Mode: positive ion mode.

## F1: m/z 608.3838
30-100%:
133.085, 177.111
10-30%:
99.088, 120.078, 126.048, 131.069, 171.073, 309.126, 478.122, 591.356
Likely HO-PEG13-OH, OCCOCCOCCOCCOCCOCCOCCOCCOCCOCCOCCOCCOCCO (C26H54O14, [M+NH4]+). Likely class: Organooxygen compounds. Eluted at 199 s.
Structure candidates for C26H54O14 [M+NH4]+, most likely first: HO-PEG13-OH, OCCOCCOCCOCCOCCOCCOCCOCCOCCOCCOCCOCCOCCO: 83%; other: 17%
Peaks: 591.356 C26H55O14+; 177.111 C8H17O4+ (piece *CCOCCOCCOCCO); 133.085 C6H13O3+ (piece *CCOCCOCCO); 131.069 C6H11O3+

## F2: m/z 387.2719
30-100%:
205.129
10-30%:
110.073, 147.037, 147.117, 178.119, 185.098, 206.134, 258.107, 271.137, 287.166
Tentative composition C20H36N4NaO2+. A better scan would help confirm this. Much of the strong signal is not assigned to this ion. Eluted at 200 s.

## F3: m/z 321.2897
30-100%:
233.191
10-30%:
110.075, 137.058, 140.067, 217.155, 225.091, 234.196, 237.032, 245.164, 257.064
Formula: undetermined. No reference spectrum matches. Eluted at 243 s.

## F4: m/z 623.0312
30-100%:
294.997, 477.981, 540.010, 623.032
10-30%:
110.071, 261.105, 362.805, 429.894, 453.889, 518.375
Formula: undetermined. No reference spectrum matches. Eluted at 260 s.

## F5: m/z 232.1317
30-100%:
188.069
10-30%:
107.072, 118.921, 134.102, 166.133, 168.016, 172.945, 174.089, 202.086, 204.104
Tentative composition C14H18NO2+. The call may need more than this one scan. Much of the strong signal is not assigned to this ion. Eluted at 320 s.

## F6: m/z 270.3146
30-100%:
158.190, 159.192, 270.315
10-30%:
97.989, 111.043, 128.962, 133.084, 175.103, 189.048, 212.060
Tentative composition C18H40N+. Eluted at 361 s.

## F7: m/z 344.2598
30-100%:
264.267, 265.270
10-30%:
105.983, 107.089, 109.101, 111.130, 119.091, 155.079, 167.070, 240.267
By mass alone: 109.101 C8H13+. Formula: undetermined. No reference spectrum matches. Eluted at 405 s.

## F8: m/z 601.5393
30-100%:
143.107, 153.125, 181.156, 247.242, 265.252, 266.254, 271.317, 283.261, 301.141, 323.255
Tentative composition C36H73O6+. A better scan would help confirm this. Much of the strong signal is not assigned to this ion. Eluted at 416 s.

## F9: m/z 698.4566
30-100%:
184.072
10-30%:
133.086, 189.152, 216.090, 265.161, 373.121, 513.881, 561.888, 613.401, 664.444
By mass alone: 133.086 C6H13O3+. Formula: undetermined. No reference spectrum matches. Eluted at 436 s.

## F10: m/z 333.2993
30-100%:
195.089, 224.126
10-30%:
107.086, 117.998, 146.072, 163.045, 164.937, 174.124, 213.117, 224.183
By mass alone: 107.086 C8H11+. Formula: undetermined. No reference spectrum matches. Eluted at 437 s.

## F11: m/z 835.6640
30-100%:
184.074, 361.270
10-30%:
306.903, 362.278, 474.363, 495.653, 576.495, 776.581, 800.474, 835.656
Tentative composition C47H93N2NaO6P+. Another ion of the same compound would help confirm this. Eluted at 464 s.

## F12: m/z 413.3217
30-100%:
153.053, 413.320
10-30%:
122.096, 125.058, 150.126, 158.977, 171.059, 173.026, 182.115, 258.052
By mass alone: 122.096 C8H12N+. Formula: undetermined. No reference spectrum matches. Eluted at 466 s.

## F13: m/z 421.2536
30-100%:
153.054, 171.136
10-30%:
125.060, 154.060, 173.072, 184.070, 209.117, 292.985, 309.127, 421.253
By mass alone: 154.060 C6H8N3O2+, 125.060 C7H9O2+. Formula: undetermined. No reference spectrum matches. Eluted at 467 s.

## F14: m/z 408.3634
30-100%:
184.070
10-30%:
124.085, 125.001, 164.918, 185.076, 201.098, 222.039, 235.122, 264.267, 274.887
Formula: undetermined. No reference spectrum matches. Eluted at 468 s.

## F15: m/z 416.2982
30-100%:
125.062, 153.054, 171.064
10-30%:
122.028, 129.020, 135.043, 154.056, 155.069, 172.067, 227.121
Formula: undetermined. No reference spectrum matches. Eluted at 469 s.

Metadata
Study organism: Pseudomonas aeruginosa group
MS platform: maXis
Sample: setting: pH 5.5; health: cystic fibrosis; material: sputum culture in artificial CF medium
Title: WinCF pH Experiments
